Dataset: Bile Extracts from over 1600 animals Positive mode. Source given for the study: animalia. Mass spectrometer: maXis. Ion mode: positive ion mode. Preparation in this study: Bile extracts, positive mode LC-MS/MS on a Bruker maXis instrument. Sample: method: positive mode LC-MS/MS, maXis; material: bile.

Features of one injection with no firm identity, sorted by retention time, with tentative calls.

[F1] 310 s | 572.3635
strong (> 25 %) at m/z 213.161 [C16H21+], 253.193 [C19H25+], 393.312 [C28H41O+ (loss of C2H13NO6S)], 518.326 [C30H48NO4S+ (loss of 3 H2O)], 519.335.
weak (≤ 25 %) at m/z 126.014, 145.101 [C11H13+], 147.114, 149.128, 157.101 [C12H13+], 159.115 [C12H15+], 171.116 [C13H15+], 173.132 [C13H17+], 187.149 [C11H23S+], 199.138, 201.167 [C12H25S+], 227.179 [C17H23+], 236.098, 241.192 [C18H25+], 242.193 [C14H28NS+], 255.206, 264.114, 267.208 [C20H27+], 365.317 [C27H41+], 381.315, 394.310, 471.354, 520.332.
Interpretation: Likely formula C30H53NO7S ([M+H]+, ion C30H54NO7S+). Likely class: Steroids and steroid derivatives.
Structure candidates for C30H53NO7S [M+H]+, most likely first: 11% CC(CCC(C)C1CCC2C3C(O)CC4CC(O)CCC4(C)C3CC(O)C12C)C(C)C(=O)NCCS(=O)(=O)O (in silico); 3% CC(C)C(CCC(C)C1CCC2C3C(O)CC4CC(O)CCC4(C)C3CC(O)C12C)C(=O)NCCS(=O)(=O)O (in silico); 86% something else

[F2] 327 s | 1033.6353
strong (> 25 %) at m/z 365.320, 383.328 [C27H43O+], 384.332, 401.342, 463.286, 481.297.
weak (≤ 25 %) at m/z 245.182, 253.194, 255.205, 271.203, 366.320, 367.325, 385.331, 402.340, 415.322, 419.348, 441.331 [C29H45O3+], 442.328, 459.338, 462.267, 464.286, 465.287, 482.301, 483.300, 506.330, 855.714.
Interpretation: Best ion formula, uncertain: C54H97O14S2+.

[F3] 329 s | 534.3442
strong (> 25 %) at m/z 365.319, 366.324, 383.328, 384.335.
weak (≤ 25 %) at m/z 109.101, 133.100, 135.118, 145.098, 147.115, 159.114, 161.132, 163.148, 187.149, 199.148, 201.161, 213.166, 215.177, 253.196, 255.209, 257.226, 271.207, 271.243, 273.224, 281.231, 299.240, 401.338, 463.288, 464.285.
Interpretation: Best ion formula, uncertain: C27H52NO7S+.

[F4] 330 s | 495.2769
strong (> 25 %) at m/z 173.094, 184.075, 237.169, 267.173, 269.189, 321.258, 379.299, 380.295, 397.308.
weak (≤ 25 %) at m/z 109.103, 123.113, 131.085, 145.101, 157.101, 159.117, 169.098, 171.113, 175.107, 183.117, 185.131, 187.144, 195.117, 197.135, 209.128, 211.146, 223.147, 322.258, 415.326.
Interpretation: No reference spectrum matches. Formula: undetermined. Low-mass fragments fit 157.101 C12H13+, 145.101 C11H13+, 131.085 C10H11+.

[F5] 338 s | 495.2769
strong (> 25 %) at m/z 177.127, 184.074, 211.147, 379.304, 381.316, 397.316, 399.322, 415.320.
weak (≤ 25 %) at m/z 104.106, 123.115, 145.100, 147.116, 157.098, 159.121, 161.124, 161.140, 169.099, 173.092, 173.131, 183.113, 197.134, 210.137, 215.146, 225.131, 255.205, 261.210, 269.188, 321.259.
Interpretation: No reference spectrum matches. Formula: undetermined. Losses from the precursor: SO3 to 415.320. Low-mass fragments fit 161.140 C6H17N4O+, 147.116 C11H15+, 104.106 C5H14NO+. Possible markers: 104.106 (choline).

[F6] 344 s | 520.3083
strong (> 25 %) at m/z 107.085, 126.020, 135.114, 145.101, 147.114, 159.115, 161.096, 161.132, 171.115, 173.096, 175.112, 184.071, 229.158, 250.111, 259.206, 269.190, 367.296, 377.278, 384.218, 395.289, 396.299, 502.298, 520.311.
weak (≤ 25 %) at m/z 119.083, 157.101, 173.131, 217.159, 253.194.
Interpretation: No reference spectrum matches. Formula: undetermined. Losses from the precursor: H2O to 502.298. Low-mass fragments fit 161.132 C12H17+, 157.101 C12H13+, 145.101 C11H13+.

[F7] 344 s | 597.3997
strong (> 25 %) at m/z 141.016, 215.178 [C16H23+], 385.345 [C27H45O+], 386.347.
weak (≤ 25 %) at m/z 109.098, 135.115 [C10H15+], 147.113, 149.132 [C11H17+], 159.027 [C6H7O5+], 161.131 [C12H17+], 163.148 [C12H19+], 175.148 [C13H19+], 189.163 [C14H21+], 201.162 [C15H21+], 203.178 [C15H23+], 217.194 [C16H25+], 223.206 [C15H27O+], 229.194 [C17H25+], 235.206 [C16H27O+], 243.209 [C18H27+], 257.227 [C19H29+], 275.234 [C19H31O+], 367.335 [C27H43+], 387.352, 543.363 [C33H51O6+ (loss of 3 H2O)], 561.377 [C33H53O7+ (loss of 2 H2O)], 562.381, 576.265.
Interpretation: Likely formula C33H56O9 ([M+H]+, ion C33H57O9+). Likely class: Steroids and steroid derivatives.

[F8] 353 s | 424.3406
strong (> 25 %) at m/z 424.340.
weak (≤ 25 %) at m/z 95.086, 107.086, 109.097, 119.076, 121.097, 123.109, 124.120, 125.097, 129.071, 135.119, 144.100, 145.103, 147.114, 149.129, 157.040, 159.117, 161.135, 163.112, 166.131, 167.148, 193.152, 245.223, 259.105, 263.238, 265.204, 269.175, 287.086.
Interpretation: Best ion formula, uncertain: C25H46NO4+.

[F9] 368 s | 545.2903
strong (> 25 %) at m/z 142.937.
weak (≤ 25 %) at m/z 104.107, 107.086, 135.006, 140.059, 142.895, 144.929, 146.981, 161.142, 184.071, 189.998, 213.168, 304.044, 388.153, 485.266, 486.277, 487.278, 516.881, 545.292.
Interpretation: Best ion formula, uncertain: C23H41N6O9+. This spectrum alone may not be enough to confirm it. Much of the strong signal is not assigned to this ion.

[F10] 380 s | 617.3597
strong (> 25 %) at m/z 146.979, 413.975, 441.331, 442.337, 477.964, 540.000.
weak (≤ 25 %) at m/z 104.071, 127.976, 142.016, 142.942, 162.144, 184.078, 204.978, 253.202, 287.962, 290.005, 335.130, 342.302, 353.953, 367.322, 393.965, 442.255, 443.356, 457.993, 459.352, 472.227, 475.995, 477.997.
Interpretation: Best ion formula, uncertain: C33H54NaO9+. A better scan would help confirm this. Much of the strong signal is not assigned to this ion.

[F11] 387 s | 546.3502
strong (> 25 %) at m/z 104.104, 146.981 [C2H5NaO4P+], 487.276 [C23H45NaO7P+ (loss of C3H9N)], 488.281.
weak (≤ 25 %) at m/z 140.063, 147.981, 148.985, 164.991, 176.994, 184.071, 341.303 [C21H41O3+], 342.308, 443.249 [C21H41NaO6P+ (loss of C5H13NO)], 489.287, 544.271, 546.356 [C26H54NNaO7P+ precursor].
Interpretation: Tentatively the lipid LPC 18:0 (C26H54NO7P, [M+Na]+).

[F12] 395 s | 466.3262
strong (> 25 %) at m/z 294.312 [C20H40N+ (loss of C3H9O6P)].
weak (≤ 25 %) at m/z 104.107 [C5H14NO+], 124.013, 147.111, 149.130, 155.012, 184.073 [C5H15NO4P+], 201.165, 208.068, 287.955, 295.255, 295.313, 296.326, 312.274, 312.331, 385.287 [C22H42O3P+ (loss of CH7NO3)], 392.286, 427.317 [C21H48O6P+ (loss of C2HN)].
Interpretation: Likely formula C23H48NO6P ([M+H]+, ion C23H49NO6P+). A better scan would help confirm this.

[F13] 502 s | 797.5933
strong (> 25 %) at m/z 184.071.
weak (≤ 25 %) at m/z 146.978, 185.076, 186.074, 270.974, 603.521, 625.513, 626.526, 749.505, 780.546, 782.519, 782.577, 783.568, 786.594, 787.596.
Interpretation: Best ion formula, uncertain: C45H83NO8P+.

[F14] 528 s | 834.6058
strong (> 25 %) at m/z 146.982 [C4H4O4P+], 184.072 [C5H15NO4P+], 652.600 [C44H78NO2+ (loss of C4H7O6P)].
weak (≤ 25 %) at m/z 146.961, 185.054, 200.951, 542.488 [C36H64NO2+], 649.525, 650.483 [C38H69NO5P+ (loss of C10H16O3)], 650.532, 651.531, 652.541, 653.602 [C41H81O5+ (loss of C7H4NO3P)], 654.593, 666.473, 725.546 [C42H78O7P+ (loss of C6H7NO)], 726.564, 774.507, 775.494, 775.526 [C45H76O8P+ (loss of C3H9N)], 776.484, 776.515 [C44H75NO8P+ (loss of C4H10)], 776.580, 777.579 [C46H82O7P+ (loss of C2H3NO)], 778.607 [C46H85NO6P+ (loss of C2O2)], 808.586 [C46H83NO8P+ (loss of C2H2)], 832.578, 832.661.
Interpretation: Tentatively the lipid PC 40:6 (C48H84NO8P, [M+H]+). A better scan would help confirm this.

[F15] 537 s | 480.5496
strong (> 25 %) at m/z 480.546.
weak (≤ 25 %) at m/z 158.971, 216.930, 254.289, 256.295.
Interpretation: Best ion formula, uncertain: C33H70N+.

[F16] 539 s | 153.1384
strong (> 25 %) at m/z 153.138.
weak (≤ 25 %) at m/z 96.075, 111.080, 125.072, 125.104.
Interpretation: The ion is C9H17N2+.

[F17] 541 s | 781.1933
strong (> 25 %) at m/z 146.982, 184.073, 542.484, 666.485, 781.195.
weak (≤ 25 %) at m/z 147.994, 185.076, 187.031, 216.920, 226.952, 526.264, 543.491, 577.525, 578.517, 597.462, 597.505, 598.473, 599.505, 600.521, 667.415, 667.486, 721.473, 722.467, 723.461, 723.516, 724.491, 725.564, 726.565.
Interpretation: Reads as siloxane background ion. A better scan would help confirm this.

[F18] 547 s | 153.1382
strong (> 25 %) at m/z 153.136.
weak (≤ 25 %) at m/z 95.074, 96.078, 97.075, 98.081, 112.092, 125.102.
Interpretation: The ion is C9H17N2+. A better scan would help confirm this.

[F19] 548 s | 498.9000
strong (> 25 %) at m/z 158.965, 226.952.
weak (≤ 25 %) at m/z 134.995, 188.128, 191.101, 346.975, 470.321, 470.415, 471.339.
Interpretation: Reads as inorganic or metal-containing ion.
